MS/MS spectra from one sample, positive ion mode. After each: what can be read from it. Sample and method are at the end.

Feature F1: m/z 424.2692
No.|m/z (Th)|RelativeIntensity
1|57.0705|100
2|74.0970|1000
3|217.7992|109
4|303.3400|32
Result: Tentative composition C23H38NO6+. Another ion of the same compound would help confirm this. (p = 0.61). RT = 416 s.
Fragment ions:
57.0705 = C4H9+
74.0970 = C4H12N+

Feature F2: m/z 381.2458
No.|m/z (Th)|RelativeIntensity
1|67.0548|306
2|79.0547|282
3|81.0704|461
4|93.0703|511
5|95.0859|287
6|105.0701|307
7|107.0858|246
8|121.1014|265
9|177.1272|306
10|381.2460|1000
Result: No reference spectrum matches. No formula scored well. Small ions: 121.1014 C9H13+, 107.0858 C8H11+, 105.0701 C8H9+, 95.0859 C7H11+, 93.0703 C7H9+, 81.0704 C6H9+, 79.0547 C6H7+, 67.0548 C5H7+. RT = 385 s

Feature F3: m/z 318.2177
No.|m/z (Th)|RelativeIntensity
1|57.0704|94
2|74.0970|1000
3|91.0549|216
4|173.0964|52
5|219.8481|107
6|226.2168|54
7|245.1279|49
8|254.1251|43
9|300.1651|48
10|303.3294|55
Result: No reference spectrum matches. Candidate ion formulas, none certain: C18H28N3O2+, score 0.73. The first would be C18H27N3O2 as [M+H]+. If C18H28N3O2+: main product ions: 173.0964 C12H13O+, 91.0549 C7H7+, 74.0970 C4H12N+, 57.0704 C4H9+. RT = 403 s

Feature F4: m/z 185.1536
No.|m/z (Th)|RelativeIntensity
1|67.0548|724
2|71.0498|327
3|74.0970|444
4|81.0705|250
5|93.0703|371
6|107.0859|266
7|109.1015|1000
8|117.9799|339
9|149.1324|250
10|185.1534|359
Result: Ion C11H21O2+, likely [M+H]+ of C11H20O2; structure open. (p = 0.90). RT = 409 s.
Fragment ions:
67.0548 = C5H7+ (C6H14O2 lost)
71.0498 = C4H7O+ (C7H14O lost)
81.0705 = C6H9+ (C5H12O2 lost)
93.0703 = C7H9+ (C4H12O2 lost)
107.0859 = C8H11+ (C3H10O2 lost)
109.1015 = C8H13+ (C3H8O2 lost)
149.1324 = C11H17+ (2 H2O lost)
185.1534 = C11H21O2+ (precursor)

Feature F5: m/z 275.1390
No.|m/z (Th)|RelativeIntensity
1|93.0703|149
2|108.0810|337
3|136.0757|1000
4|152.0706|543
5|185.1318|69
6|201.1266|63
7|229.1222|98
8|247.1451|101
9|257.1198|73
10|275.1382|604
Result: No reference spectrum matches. Candidate ion formulas, none certain: C15H19N2O3+, score 0.94. The first would be C15H18N2O3 as [M+H]+. If C15H19N2O3+: main product ions: 247.1451 C14H19N2O2+, 152.0706 C8H10NO2+, 136.0757 C8H10NO+, 108.0810 C7H10N+, 93.0703 C7H9+. Neutral losses: CO to 247.1451. RT = 384 s

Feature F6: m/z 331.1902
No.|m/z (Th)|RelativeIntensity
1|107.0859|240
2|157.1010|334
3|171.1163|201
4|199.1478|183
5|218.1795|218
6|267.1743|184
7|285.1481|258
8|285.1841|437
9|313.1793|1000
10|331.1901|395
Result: The ion is C20H27O4+. (p = 1.00). RT = 388 s.
Fragment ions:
107.0859 = C8H11+
157.1010 = C12H13+ (C8H14O4 lost)
199.1478 = C15H19+ (C5H8O4 lost)
267.1743 = C19H23O+ (CH2O2 + H2O lost)
331.1901 = C20H27O4+ (precursor)

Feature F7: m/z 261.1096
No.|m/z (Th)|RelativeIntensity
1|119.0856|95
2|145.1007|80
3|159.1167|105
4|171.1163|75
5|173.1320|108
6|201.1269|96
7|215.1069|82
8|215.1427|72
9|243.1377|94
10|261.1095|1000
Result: Ion C13H18NaO4+, likely [M+Na]+ of C13H18O4; structure open. (p = 0.87). RT = 408 s.
Fragment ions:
119.0856 = C9H11+ (C4H7NaO4 lost)
145.1007 = C11H13+ (C2H5NaO4 lost)
159.1167 = C12H15+ (CH3NaO4 lost)
261.1095 = C13H18NaO4+ (precursor)

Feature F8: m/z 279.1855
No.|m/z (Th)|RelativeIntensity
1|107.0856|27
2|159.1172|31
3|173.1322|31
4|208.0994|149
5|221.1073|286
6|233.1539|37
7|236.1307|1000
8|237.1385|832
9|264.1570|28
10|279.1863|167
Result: Ion C19H23N2+, likely [M+H]+ of C19H22N2; structure open. (p = 0.90). RT = 382 s.
Fragment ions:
208.0994 = C14H12N2+•
221.1073 = C15H13N2+ (C4H10 lost)
236.1307 = C16H16N2+•
237.1385 = C16H17N2+ (C3H6 lost)
279.1863 = C19H23N2+ (precursor)
Ranked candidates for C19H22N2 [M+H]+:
0.10 CCN(c1ccc(-c2cc3ccccc3[nH]2)cc1)C(C)C (in silico)
0.90 not listed

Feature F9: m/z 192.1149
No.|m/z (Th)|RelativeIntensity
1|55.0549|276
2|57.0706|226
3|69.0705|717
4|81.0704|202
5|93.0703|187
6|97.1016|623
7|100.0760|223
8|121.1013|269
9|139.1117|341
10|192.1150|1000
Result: Tentative composition C9H19ClNO+. This spectrum alone may not be enough to confirm it. (p = 0.83). RT = 415 s.
Fragment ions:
55.0549 = C4H7+ (C5H12ClNO lost)
57.0706 = C4H9+ (C5H10ClNO lost)
69.0705 = C5H9+ (C4H10ClNO lost)
81.0704 = C6H9+ (C3H10ClNO lost)
93.0703 = C7H9+ (C2H10ClNO lost)
97.1016 = C7H13+ (C2H6ClNO lost)
100.0760 = C5H10NO+ (C4H9Cl lost)
192.1150 = C9H19ClNO+ (precursor)
Ranked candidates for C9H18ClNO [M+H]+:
0.31 N-(4-chlorobutyl)pentanamide, CCCCC(=O)NCCCCCl
0.13 N-(4-chlorobutyl)-3-methylbutanamide, CC(C)CC(=O)NCCCCCl
0.56 not listed

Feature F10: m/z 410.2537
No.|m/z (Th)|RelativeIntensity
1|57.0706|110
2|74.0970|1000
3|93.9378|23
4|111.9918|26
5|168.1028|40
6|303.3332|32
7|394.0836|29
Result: Tentative composition C22H36NO6+. (p = 0.58). RT = 420 s.
Fragment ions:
57.0706 = C4H9+
74.0970 = C4H12N+
168.1028 = C9H14NO2+
Ranked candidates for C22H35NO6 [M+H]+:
0.25 CCCCNC(=O)C1OC2OC3(CCCCC3)OC2C2OC3(CCCCC3)OC12
0.75 not listed

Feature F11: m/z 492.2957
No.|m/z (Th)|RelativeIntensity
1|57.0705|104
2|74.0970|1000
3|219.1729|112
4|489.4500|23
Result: Tentative composition C27H42NO7+. (p = 0.51). RT = 397 s.
Fragment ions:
57.0705 = C4H9+
74.0970 = C4H12N+

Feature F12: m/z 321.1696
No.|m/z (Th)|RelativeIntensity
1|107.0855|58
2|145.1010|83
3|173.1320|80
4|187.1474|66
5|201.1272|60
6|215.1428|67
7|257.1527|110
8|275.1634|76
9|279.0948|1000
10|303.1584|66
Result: The ion is C18H25O5+. A better scan would help confirm this. Much of the strong signal is not assigned to this ion. RT = 388 s

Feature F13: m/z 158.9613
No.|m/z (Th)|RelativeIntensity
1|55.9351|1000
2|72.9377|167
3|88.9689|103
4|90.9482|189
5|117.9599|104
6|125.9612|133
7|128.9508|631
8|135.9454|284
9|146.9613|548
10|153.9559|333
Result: Likely inorganic or metal-containing ion. (p = 0.80). RT = 425 s

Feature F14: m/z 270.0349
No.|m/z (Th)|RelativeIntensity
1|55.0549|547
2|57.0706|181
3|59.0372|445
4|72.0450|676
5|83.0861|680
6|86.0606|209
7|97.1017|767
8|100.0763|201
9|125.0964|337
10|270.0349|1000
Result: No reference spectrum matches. Candidate ion formulas, none certain: C12H13ClNO2S+, score 0.89. The first would be C12H12ClNO2S as [M+H]+. If C12H13ClNO2S+: main product ions: 100.0763 C5H10NO+, 86.0606 C4H8NO+, 83.0861 C6H11+, 72.0450 C3H6NO+, 57.0706 C4H9+, 55.0549 C4H7+. RT = 418 s

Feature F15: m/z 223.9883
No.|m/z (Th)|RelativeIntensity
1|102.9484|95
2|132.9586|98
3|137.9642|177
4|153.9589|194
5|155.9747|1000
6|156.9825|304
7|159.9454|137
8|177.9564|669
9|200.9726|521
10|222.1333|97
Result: Likely inorganic or metal-containing ion. (p = 0.80). RT = 401 s

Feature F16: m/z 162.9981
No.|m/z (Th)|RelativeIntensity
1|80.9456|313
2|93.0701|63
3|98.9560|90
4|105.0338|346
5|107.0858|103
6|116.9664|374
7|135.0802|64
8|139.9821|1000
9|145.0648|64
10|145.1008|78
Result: Likely inorganic or metal-containing ion. A better scan would help confirm this. (p = 0.78). RT = 423 s

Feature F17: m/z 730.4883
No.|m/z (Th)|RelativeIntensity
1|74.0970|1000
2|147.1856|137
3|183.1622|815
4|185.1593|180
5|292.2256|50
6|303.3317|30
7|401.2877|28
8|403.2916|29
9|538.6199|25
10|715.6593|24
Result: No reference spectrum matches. Candidate ion formulas, none certain: C42H68NO9+, score 0.30. Small ions: 74.0970 C4H12N+. RT = 422 s

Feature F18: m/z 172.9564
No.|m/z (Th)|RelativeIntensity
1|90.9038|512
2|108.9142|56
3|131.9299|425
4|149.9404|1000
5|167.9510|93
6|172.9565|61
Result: Likely inorganic or metal-containing ion. (p = 0.80). RT = 387 s

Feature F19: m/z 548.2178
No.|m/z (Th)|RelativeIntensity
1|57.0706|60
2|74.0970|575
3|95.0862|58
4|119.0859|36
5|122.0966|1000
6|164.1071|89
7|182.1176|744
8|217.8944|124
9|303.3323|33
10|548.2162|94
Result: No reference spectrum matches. Candidate ion formulas, none certain: C20H38NO16+, score 0.64; C33H30N3O5+, score 0.15. If C20H38NO16+: fragments: 182.1176 C10H16NO2+, 164.1071 C10H14NO+, 122.0966 C8H12N+, 95.0862 C7H11+, 74.0970 C4H12N+, 57.0706 C4H9+. RT = 388 s

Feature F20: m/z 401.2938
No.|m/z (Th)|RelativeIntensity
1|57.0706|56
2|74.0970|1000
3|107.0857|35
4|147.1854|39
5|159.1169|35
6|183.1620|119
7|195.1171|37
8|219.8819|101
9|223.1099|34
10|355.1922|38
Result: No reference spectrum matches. No formula scored well. Small ions: 74.0970 C4H12N+, 57.0706 C4H9+. RT = 390 s

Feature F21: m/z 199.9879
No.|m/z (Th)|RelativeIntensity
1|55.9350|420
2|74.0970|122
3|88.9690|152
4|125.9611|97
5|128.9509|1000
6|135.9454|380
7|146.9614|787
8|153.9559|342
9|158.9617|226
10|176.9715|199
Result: Likely inorganic or metal-containing ion. (p = 0.80). RT = 400 s

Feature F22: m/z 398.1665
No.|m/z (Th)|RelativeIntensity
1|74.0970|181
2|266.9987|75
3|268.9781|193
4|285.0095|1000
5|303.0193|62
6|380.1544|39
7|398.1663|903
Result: Likely siloxane background ion. (p = 0.95). RT = 410 s

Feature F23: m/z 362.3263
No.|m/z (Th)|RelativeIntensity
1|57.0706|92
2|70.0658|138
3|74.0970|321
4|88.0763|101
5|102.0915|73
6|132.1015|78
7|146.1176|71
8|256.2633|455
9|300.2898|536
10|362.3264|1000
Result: [M+H]+ of C20H43NO4; a weak lead is CCCCCCCCCCCCN(CCOCCO)CCOCCO or something close to it. (p = 0.54). RT = 425 s.
Fragment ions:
57.0706 = C4H9+
70.0658 = C4H8N+
74.0970 = C4H12N+
88.0763 = C4H10NO+
102.0915 = C5H12NO+
132.1015 = C6H14NO2+
146.1176 = C7H16NO2+
300.2898 = C18H38NO2+ (C2H6O2 lost)
362.3264 = C20H44NO4+ (precursor)
Ranked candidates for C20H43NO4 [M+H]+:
0.54 CCCCCCCCCCCCN(CCOCCO)CCOCCO
0.46 not listed

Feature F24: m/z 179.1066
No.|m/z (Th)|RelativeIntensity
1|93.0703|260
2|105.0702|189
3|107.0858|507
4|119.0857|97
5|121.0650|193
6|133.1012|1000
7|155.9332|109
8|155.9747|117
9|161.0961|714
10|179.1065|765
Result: Ion C11H15O2+, likely [M+H]+ of C11H14O2; structure open. (p = 0.77). RT = 411 s.
Fragment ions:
93.0703 = C7H9+ (C4H6O2 lost)
105.0702 = C8H9+ (C3H6O2 lost)
107.0858 = C8H11+ (C3H4O2 lost)
119.0857 = C9H11+ (C2H4O2 lost)
121.0650 = C8H9O+ (C3H6O lost)
133.1012 = C10H13+ (CH2O2 lost)
161.0961 = C11H13O+ (H2O lost)
179.1065 = C11H15O2+ (precursor)

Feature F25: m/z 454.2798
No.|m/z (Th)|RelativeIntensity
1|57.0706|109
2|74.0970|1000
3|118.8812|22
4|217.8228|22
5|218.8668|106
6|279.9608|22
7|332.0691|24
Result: Tentative composition C24H40NO7+. (p = 0.71). RT = 409 s.
Fragment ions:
57.0706 = C4H9+
74.0970 = C4H12N+

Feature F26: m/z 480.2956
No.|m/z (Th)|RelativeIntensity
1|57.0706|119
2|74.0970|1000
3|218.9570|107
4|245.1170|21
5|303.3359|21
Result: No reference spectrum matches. No formula scored well. Small ions: 74.0970 C4H12N+, 57.0706 C4H9+. RT = 407 s

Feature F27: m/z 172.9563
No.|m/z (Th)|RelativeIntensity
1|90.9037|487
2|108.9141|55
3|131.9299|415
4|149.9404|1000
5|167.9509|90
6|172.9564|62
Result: Likely inorganic or metal-containing ion. (p = 0.80). RT = 417 s

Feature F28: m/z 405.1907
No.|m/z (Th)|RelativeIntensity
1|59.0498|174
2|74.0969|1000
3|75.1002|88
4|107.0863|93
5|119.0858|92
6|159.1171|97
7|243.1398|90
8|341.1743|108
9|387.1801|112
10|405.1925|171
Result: Ion C22H29O7+, likely [M+H]+ of C22H28O7; structure open. Much of the strong signal is not assigned to this ion. RT = 383 s

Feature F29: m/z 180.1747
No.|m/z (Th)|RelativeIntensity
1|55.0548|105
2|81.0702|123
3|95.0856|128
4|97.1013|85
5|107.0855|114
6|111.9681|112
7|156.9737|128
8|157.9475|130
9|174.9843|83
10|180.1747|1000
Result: The ion is C12H22N+. May be an in-source fragment. (p = 1.00). RT = 408 s.
Fragment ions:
55.0548 = C4H7+ (C8H15N lost)
81.0702 = C6H9+ (C6H13N lost)
95.0856 = C7H11+ (C5H11N lost)
97.1013 = C7H13+ (C5H9N lost)
107.0855 = C8H11+ (C4H11N lost)
180.1747 = C12H22N+ (precursor)

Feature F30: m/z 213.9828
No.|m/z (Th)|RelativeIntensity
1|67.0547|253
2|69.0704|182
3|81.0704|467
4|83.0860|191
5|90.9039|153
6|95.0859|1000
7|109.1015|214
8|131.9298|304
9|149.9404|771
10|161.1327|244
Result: Reads as iron adduct ion (FeC6H9N3Cl+). (p = 0.67). RT = 389 s

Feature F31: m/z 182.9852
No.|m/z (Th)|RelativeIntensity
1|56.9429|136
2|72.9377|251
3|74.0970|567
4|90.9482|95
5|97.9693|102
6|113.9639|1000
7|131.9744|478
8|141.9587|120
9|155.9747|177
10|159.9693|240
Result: Likely inorganic or metal-containing ion. (p = 0.80). RT = 403 s

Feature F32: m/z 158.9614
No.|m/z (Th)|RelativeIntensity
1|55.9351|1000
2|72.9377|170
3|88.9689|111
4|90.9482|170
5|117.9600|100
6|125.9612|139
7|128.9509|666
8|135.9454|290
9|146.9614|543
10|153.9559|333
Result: Likely inorganic or metal-containing ion. (p = 0.80). RT = 405 s

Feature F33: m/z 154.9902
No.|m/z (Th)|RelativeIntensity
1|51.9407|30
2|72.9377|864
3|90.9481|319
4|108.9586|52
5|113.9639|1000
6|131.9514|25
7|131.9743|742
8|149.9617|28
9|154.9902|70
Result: Likely inorganic or metal-containing ion. (p = 0.80). RT = 409 s

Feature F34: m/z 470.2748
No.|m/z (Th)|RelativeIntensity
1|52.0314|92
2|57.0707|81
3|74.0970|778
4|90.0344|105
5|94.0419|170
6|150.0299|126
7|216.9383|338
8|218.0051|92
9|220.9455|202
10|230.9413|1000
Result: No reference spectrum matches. No formula scored well. Small ions: 150.0299 C6H4N3O2+, 90.0344 C6H4N+, 74.0970 C4H12N+. RT = 389 s

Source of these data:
Source given for the study: environmental samples
Acquired on: Q Exactive
Setting: shipboard incubation experiment
Method: LC-MS/MS positive mode, Q Exactive
Material: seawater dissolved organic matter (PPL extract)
Depth: 50m
Data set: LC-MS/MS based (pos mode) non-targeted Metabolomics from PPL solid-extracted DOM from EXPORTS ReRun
